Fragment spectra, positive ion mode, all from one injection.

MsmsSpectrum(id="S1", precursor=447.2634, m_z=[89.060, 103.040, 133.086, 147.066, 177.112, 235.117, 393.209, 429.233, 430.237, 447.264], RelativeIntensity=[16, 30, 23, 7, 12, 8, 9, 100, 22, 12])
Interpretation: Fragments with one fitting formula: 133.086 C6H13O3+, 103.040 C4H7O3+, 89.060 C4H9O2+. Often a marker: 133.086 (polyethylene glycol unit), 89.060 (polyethylene glycol unit); isomers are possible. tR 2.6 min.

MsmsSpectrum(id="S2", precursor=503.2393, m_z=[367.202, 368.209, 383.197, 395.197, 437.234, 454.209, 467.216, 485.226, 486.221, 503.239], RelativeIntensity=[35, 11, 8, 5, 12, 14, 12, 25, 6, 100], annotation=["C22H27N2O3+ (loss of C4H8O5)", "C19H30NO6+ (loss of C7H5NO2)", "C22H27N2O4+ (loss of C4H8O4)", "C23H27N2O4+ (loss of C3H8O4)", "", "C25H30N2O6+•", "", "", "", "precursor"])
Interpretation: Tentatively Tyr-C4:0, CCCC(=O)NC(Cc1ccc(O)cc1)C(=O)O or a related isomer (C13H17NO4, [2M+H]+). This ion alone may not settle the call. tR 2.6 min.

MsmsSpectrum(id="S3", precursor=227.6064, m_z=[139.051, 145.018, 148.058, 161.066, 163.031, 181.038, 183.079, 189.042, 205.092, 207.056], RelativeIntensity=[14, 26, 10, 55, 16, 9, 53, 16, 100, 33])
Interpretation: No annotation. tR 2.6 min.

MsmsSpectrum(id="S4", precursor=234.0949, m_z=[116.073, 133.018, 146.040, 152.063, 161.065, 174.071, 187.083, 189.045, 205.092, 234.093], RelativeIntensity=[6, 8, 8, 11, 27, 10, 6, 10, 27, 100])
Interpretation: Unknown. tR 2.7 min.

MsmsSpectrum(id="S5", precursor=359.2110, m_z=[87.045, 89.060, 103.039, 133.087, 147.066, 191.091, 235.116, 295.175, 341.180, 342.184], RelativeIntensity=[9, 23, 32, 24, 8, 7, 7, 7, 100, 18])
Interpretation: Probably not a sample metabolite as such: magnesium adduct ion, MgC17H35O4S+. tR 2.4 min.

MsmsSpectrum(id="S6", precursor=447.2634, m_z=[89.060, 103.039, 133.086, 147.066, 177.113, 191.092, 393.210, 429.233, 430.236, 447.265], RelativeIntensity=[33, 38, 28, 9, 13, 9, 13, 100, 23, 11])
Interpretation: Fragments with one fitting formula: 103.039 C4H7O3+, 89.060 C4H9O2+. Often a marker: 89.060 (polyethylene glycol unit); isomers are possible. tR 2.6 min.

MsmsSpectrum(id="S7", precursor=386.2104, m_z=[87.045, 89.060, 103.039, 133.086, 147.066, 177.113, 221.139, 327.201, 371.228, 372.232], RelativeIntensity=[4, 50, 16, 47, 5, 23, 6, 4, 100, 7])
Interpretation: Probably not a sample metabolite as such: magnesium adduct ion, MgC13H34N2O9+. A better scan would help confirm this. tR 2.5 min.

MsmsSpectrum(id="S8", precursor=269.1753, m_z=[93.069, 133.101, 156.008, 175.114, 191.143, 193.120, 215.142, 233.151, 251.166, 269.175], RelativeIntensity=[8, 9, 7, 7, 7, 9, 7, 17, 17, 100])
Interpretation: Best ion formula, uncertain: C15H25O4+. tR 2.5 min.

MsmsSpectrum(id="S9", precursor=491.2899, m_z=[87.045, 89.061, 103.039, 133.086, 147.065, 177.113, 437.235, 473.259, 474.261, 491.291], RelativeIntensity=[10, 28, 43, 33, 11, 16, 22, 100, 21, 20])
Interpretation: Fragments with one fitting formula: 133.086 C6H13O3+, 103.039 C4H7O3+, 89.061 C4H9O2+, 87.045 C4H7O2+. Often a marker: 133.086 (polyethylene glycol unit), 89.061 (polyethylene glycol unit); isomers are possible. tR 2.7 min.

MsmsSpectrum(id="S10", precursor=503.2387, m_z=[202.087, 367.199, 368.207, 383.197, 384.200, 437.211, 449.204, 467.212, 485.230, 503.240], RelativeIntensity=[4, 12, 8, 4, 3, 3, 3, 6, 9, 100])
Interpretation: Mass differences fit H2O to 485.230. Formula candidates: C26H34F2N4O2P+ (score 0.11, explains 84%). tR 2.6 min.

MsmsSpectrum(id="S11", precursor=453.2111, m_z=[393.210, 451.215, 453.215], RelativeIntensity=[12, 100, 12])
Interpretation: Best ion formula, uncertain: C18H38KO10+. This ion alone may not settle the call. Some main peaks are unassigned, so the spectrum may be mixed. tR 2.6 min.

MsmsSpectrum(id="S12", precursor=432.2807, m_z=[89.060, 133.086, 177.113, 221.139, 227.105, 371.229, 415.254, 416.258, 417.259, 432.281], RelativeIntensity=[35, 37, 17, 6, 8, 3, 100, 20, 4, 40], annotation=["C4H9O2+ from *CCOCCO", "C6H13O3+ from *CCOCCOCCO", "C8H17O4+ from *CCOCCOCCOCCO", "C10H21O5+ from *CCOCCOCCOCCOCCO", "", "", "C18H39O10+ (loss of NH3)", "", "", "precursor"])
Interpretation: [M+NH4]+ of C18H38O10, probably Nonaethylene glycol, OCCOCCOCCOCCOCCOCCOCCOCCOCCO. Class: Organooxygen compounds. tR 2.6 min.
Ranked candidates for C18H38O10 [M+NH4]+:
  Nonaethylene glycol, OCCOCCOCCOCCOCCOCCOCCOCCOCCO (87%)
  something else (13%)

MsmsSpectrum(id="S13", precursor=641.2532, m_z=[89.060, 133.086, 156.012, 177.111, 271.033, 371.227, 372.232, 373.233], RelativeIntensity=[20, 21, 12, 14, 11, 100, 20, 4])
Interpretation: Fragments with one fitting formula: 133.086 C6H13O3+, 89.060 C4H9O2+. Often a marker: 133.086 (polyethylene glycol unit), 89.060 (polyethylene glycol unit); isomers are possible. tR 2.5 min.

MsmsSpectrum(id="S14", precursor=271.0321, m_z=[92.051, 108.044, 116.031, 155.984, 156.012, 157.016, 175.153, 255.170, 271.029], RelativeIntensity=[5, 12, 7, 4, 100, 14, 3, 4, 41], annotation=["", "C6H6NO+ (loss of C3H5N3OS2)", "", "", "C6H6NO2S+ from *S(=O)(=O)c1ccc(N)cc1", "", "", "", ""])
Interpretation: sulfamethizole, Cc1nnc(NS(=O)(=O)c2ccc(N)cc2)s1; C9H10N4O2S2, [M+H]+. No standard was run. A better scan would help confirm this. tR 2.5 min.
Ranked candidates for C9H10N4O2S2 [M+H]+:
  sulfamethizole, Cc1nnc(NS(=O)(=O)c2ccc(N)cc2)s1 (93%)
  something else (7%)

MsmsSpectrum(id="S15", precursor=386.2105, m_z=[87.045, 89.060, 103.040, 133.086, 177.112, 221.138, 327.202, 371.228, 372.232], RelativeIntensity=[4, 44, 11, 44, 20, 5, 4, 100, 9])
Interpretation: Probably not a sample metabolite as such: magnesium adduct ion, MgC13H34N2O9+. A better scan would help confirm this. tR 2.5 min.

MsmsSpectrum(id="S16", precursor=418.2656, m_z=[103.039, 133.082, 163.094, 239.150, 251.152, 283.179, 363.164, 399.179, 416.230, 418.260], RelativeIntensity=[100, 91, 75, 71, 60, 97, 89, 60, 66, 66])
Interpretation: Fragments with one fitting formula: 103.039 C4H7O3+. tR 2.6 min.

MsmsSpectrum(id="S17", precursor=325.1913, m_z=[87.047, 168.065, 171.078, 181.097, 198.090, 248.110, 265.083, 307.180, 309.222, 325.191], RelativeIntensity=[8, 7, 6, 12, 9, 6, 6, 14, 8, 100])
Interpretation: Best ion formula, uncertain: C20H25N2O2+. tR 2.7 min.

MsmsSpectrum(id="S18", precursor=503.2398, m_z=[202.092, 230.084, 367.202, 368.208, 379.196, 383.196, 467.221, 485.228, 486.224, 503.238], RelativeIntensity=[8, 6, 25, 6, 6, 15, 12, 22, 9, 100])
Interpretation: Mass differences fit 2 H2O to 467.221. tR 2.6 min.

MsmsSpectrum(id="S19", precursor=460.3112, m_z=[89.061, 133.087, 175.057, 177.110, 193.066, 195.058, 415.257, 416.260, 439.212, 460.313], RelativeIntensity=[13, 25, 5, 14, 13, 5, 54, 16, 17, 100], annotation=["", "C6H13O3+", "", "", "", "", "C18H39O10+ (loss of C2H7N)", "", "", "precursor"])
Interpretation: Best ion formula, uncertain: C20H46NO10+. The call may need more than this one scan. tR 2.6 min.

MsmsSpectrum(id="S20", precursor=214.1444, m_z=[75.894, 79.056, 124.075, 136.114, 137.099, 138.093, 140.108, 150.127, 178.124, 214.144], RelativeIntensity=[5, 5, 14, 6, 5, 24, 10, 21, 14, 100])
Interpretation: Ion formula C11H20NO3+; adduct and structure open. A better scan would help confirm this. tR 2.6 min.

MsmsSpectrum(id="S21", precursor=432.2807, m_z=[89.060, 133.086, 177.113, 221.138, 415.255, 416.258, 432.281], RelativeIntensity=[30, 31, 13, 5, 100, 20, 38], annotation=["C4H9O2+ from *CCOCCO", "C6H13O3+ from *CCOCCOCCO", "C8H17O4+ from *CCOCCOCCOCCO", "C10H21O5+ from *CCOCCOCCOCCOCCO", "C18H39O10+ (loss of NH3)", "", "precursor"])
Interpretation: [M+NH4]+ of C18H38O10, probably Nonaethylene glycol, OCCOCCOCCOCCOCCOCCOCCOCCOCCO. Class: Organooxygen compounds. tR 2.6 min.
Ranked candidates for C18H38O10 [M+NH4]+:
  Nonaethylene glycol, OCCOCCOCCOCCOCCOCCOCCOCCOCCO (87%)
  something else (13%)

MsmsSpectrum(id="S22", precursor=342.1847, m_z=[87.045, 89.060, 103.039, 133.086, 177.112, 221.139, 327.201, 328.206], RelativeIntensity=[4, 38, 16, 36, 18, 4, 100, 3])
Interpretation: Probably not a sample metabolite as such: magnesium adduct ion, MgC18H28N3S+. tR 2.4 min.

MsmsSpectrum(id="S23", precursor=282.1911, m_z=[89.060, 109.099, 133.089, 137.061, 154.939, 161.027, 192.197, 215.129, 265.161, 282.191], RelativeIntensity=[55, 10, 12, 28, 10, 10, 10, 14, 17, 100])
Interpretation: Best ion formula, uncertain: C12H28NO6+. tR 2.5 min.

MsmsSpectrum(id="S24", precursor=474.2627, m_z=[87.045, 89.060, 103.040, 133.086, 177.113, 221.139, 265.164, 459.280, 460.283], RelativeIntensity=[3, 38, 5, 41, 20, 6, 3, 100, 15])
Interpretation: Fragments with one fitting formula: 133.086 C6H13O3+, 103.040 C4H7O3+, 89.060 C4H9O2+. Often a marker: 133.086 (polyethylene glycol unit), 89.060 (polyethylene glycol unit); isomers are possible. tR 2.7 min.

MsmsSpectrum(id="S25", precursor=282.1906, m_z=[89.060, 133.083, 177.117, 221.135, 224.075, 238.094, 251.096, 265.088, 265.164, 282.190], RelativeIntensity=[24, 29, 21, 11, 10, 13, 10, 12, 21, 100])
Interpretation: Best ion formula, uncertain: C12H28NO6+. A better scan would help confirm this. tR 2.4 min.

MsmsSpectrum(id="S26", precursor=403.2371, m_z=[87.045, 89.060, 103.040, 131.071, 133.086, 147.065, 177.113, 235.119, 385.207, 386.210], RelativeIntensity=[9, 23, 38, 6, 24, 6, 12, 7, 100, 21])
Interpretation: Probably not a sample metabolite as such: magnesium adduct ion, MgC14H36N4O6Na+. tR 2.5 min.

MsmsSpectrum(id="S27", precursor=432.2808, m_z=[89.060, 133.086, 177.113, 221.138, 227.105, 415.254, 416.258, 417.259, 432.281], RelativeIntensity=[27, 32, 16, 6, 3, 100, 21, 3, 41], annotation=["C4H9O2+ from *CCOCCO", "C6H13O3+ from *CCOCCOCCO", "C8H17O4+ from *CCOCCOCCOCCO", "C10H21O5+ from *CCOCCOCCOCCOCCO", "", "C18H39O10+ (loss of NH3)", "", "", "precursor"])
Interpretation: [M+NH4]+ of C18H38O10, probably Nonaethylene glycol, OCCOCCOCCOCCOCCOCCOCCOCCOCCO. tR 2.6 min.
Ranked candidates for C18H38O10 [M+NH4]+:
  Nonaethylene glycol, OCCOCCOCCOCCOCCOCCOCCOCCOCCO (87%)
  something else (13%)

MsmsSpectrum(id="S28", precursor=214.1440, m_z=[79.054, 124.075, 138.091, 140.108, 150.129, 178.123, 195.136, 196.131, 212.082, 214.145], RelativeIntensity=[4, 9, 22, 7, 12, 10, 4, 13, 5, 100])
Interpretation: Ion formula C11H20NO3+; adduct and structure open. tR 2.6 min.

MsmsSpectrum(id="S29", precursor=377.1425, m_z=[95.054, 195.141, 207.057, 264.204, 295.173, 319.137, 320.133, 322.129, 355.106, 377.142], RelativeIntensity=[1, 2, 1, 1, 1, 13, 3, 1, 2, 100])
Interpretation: Best ion formula, uncertain: C14H26NaO10+. A better scan would help confirm this. tR 2.4 min.

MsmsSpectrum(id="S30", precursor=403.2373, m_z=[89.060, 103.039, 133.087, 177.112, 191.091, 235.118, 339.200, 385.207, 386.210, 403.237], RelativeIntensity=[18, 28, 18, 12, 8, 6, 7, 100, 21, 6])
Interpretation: Probably not a sample metabolite as such: magnesium adduct ion, MgC14H36N4O6Na+. tR 2.5 min.

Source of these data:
Organism or sample type: Homo sapiens
MS platform: maXis impact HD
Material: stool (fecal swab)
Extract: 90% ethanol-water
Method: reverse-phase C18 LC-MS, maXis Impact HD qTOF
Data set: American Gut Phase 1 - Metabolomics
Repository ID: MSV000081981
